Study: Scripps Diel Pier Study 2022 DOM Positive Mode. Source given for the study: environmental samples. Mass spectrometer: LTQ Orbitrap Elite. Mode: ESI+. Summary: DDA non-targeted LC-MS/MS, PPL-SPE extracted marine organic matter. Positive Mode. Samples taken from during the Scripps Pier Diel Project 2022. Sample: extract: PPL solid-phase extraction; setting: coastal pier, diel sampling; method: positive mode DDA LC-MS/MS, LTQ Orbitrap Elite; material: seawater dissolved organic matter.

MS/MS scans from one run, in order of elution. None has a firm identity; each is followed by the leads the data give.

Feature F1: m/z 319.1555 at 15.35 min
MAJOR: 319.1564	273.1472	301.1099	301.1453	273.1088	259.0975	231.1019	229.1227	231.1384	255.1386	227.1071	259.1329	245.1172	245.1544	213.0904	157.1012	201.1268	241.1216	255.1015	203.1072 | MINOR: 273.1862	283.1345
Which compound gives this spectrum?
Precursor loses H2O to 301.1453, C2H4O2 to 259.1329, CH2O2 + H2O to 255.1386, C2H2O3 to 245.1544. Formula: undetermined. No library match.

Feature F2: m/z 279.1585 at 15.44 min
MAJOR: 233.1146	219.1006 [C13H15O3+]	261.1086	279.1611 [precursor]	149.0227 [C8H5O3+]	205.0854 [C12H13O3+]	233.0800	215.1051 [C14H15O2+]	233.1525 [C15H21O2+]	191.0685 [C11H11O3+]	261.1489	191.1056 [C12H15O2+]	205.1223 [C13H17O2+]	201.0906 [C13H13O2+]	219.0638	163.0745 [C10H11O2+]	167.0328 [C8H7O4+]	187.0747	161.0583 [C10H9O2+]	173.0958 [C12H13O+]	261.0748	219.1367 [C14H19O2+]
What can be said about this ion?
Composition C16H23O4+; not identified further.

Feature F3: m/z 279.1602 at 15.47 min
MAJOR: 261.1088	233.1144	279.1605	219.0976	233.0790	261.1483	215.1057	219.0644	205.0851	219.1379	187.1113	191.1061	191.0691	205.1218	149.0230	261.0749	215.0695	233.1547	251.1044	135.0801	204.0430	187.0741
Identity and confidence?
Reads as calcium adduct ion (CaC11H26N3ONa+).

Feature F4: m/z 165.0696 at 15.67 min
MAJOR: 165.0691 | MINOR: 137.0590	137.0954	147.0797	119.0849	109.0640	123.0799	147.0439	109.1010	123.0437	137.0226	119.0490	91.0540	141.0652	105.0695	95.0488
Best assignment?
Formula: undetermined. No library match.

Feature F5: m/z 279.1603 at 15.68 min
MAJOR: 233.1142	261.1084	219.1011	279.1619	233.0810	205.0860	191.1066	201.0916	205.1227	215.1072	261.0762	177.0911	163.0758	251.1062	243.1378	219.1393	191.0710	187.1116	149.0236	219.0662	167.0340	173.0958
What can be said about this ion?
Precursor loses 2 H2O to 243.1378, C2H4O2 to 219.1393. Formula: undetermined. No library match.

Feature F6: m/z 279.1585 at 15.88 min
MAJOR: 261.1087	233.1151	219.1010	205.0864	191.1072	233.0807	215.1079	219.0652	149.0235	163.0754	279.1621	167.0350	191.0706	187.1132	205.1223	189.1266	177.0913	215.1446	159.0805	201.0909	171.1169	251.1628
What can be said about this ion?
Composition C16H23O4+; not identified further. A better scan would help confirm this.

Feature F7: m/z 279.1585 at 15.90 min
MAJOR: 233.1144	261.1095	219.1006 [C13H15O3+]	279.1596 [precursor]	233.0798	167.0331 [C8H7O4+]	149.0223 [C8H5O3+]	205.0846 [C12H13O3+]	261.1479 [C16H21O3+]	191.1060 [C12H15O2+]	205.1212 [C13H17O2+]	163.0751 [C10H11O2+]	191.0690 [C11H11O3+]	219.1358	187.0739	137.0593 [C8H9O2+]	219.0645	243.1000	205.0479	149.0598 [C9H9O2+]	261.0746	217.1216 [C14H17O2+]
Which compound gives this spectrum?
Composition C16H23O4+; not identified further.

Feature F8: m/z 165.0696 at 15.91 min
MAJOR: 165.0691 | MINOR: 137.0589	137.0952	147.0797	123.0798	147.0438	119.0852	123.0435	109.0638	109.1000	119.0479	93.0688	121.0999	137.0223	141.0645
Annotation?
Formula: undetermined. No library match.

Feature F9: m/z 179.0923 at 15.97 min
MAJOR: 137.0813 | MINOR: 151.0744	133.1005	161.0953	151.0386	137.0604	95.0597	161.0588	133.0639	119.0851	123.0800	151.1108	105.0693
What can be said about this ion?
Precursor loses C2H2O to 137.0813. Ranked ion formulas (unconfirmed): C8H11N4O+, score 0.74. Assuming C8H11N4O+: fragments: 137.0813 C6H9N4+, 95.0597 C5H7N2+. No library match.
